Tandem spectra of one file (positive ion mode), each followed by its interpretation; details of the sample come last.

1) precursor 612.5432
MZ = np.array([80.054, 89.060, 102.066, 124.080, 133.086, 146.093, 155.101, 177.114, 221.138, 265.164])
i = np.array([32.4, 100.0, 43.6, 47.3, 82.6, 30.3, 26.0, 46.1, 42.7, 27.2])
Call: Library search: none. No formula scored well. Fragments with one fitting formula: 89.060 C4H9O2+. RT 4.3 min.

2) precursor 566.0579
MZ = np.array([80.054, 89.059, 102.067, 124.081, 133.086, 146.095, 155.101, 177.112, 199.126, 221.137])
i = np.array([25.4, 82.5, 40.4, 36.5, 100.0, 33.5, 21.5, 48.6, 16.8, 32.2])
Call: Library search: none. No formula scored well. Fragments with one fitting formula: 89.059 C4H9O2+. RT 4.4 min.

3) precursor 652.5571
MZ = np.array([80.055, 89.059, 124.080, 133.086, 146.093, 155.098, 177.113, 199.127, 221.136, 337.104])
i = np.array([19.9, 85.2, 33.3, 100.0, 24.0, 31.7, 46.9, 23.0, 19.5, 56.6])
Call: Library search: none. No formula scored well. Fragments with one fitting formula: 89.059 C4H9O2+. RT 4.4 min.

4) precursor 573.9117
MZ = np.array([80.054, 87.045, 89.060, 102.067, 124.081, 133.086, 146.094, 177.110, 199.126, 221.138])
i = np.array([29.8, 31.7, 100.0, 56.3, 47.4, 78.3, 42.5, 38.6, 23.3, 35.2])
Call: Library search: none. No formula scored well. Fragments with one fitting formula: 89.060 C4H9O2+, 87.045 C4H7O2+. RT 4.4 min.

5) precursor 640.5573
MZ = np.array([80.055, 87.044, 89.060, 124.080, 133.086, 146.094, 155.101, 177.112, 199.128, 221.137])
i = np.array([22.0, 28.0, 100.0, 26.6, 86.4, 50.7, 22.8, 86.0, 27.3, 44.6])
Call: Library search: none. No formula scored well. Fragments with one fitting formula: 89.060 C4H9O2+, 87.044 C4H7O2+. RT 4.4 min.

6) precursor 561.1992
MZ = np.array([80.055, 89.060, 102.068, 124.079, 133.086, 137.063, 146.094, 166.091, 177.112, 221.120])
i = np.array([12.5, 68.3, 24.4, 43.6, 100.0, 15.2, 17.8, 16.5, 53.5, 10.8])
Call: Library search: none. No formula scored well. Fragments with one fitting formula: 89.060 C4H9O2+. RT 4.4 min.

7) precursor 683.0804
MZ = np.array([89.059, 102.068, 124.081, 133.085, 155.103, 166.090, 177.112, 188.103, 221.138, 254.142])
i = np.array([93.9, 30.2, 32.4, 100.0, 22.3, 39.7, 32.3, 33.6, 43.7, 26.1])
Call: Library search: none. No formula scored well. Fragments with one fitting formula: 89.059 C4H9O2+. RT 4.4 min.

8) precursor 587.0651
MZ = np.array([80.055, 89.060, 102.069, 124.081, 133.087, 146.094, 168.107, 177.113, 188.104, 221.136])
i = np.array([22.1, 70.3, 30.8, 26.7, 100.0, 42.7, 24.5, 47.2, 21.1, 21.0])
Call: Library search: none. No formula scored well. Fragments with one fitting formula: 89.060 C4H9O2+. RT 4.4 min.

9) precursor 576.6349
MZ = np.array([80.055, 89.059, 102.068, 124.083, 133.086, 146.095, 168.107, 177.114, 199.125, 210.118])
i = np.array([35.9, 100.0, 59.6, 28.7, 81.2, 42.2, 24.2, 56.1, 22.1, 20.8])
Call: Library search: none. No formula scored well. Fragments with one fitting formula: 89.059 C4H9O2+. RT 4.4 min.

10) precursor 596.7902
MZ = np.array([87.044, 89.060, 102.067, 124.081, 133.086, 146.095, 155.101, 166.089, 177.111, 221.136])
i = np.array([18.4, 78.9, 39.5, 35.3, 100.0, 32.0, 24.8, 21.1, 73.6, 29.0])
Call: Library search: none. No formula scored well. Fragments with one fitting formula: 89.060 C4H9O2+, 87.044 C4H7O2+. RT 4.4 min.

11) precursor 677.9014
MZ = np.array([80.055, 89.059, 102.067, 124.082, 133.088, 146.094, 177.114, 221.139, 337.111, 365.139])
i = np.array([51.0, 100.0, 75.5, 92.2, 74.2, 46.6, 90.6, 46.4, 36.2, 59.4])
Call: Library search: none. No formula scored well. Fragments with one fitting formula: 89.059 C4H9O2+. RT 4.4 min.

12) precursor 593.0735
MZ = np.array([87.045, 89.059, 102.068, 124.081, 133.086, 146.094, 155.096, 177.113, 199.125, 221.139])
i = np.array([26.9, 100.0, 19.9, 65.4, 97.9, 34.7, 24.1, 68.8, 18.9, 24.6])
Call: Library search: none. No formula scored well. Fragments with one fitting formula: 89.059 C4H9O2+, 87.045 C4H7O2+. RT 4.4 min.

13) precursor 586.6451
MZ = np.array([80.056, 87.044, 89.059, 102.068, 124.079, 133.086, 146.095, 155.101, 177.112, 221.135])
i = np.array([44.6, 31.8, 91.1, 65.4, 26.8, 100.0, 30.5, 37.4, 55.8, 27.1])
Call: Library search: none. No formula scored well. Fragments with one fitting formula: 89.059 C4H9O2+, 87.044 C4H7O2+. RT 4.4 min.

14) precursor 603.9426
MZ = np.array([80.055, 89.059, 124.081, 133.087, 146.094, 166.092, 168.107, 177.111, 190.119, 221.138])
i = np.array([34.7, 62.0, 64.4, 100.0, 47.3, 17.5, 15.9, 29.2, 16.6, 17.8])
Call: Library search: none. No formula scored well. Fragments with one fitting formula: 89.059 C4H9O2+. RT 4.4 min.

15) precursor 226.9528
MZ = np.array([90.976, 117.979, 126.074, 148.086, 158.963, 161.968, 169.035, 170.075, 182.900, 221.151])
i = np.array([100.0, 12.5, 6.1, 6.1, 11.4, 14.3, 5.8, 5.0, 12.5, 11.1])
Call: Likely inorganic or metal-containing ion. RT 8.2 min.

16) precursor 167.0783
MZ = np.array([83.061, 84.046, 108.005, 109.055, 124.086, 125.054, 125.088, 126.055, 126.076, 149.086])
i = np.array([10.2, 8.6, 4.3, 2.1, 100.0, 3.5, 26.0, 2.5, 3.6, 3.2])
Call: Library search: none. No formula scored well. Fragments with one fitting formula: 83.061 C4H7N2+. RT 10.0 min.

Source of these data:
Sample origin: Homo sapiens
Acquired on: impact
Method: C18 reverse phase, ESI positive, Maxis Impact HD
Extract: ethanol-water (9:1)
Material: feces
Clinical group: healthy
Time: day 12
Study: Malawi Legume Study
MassIVE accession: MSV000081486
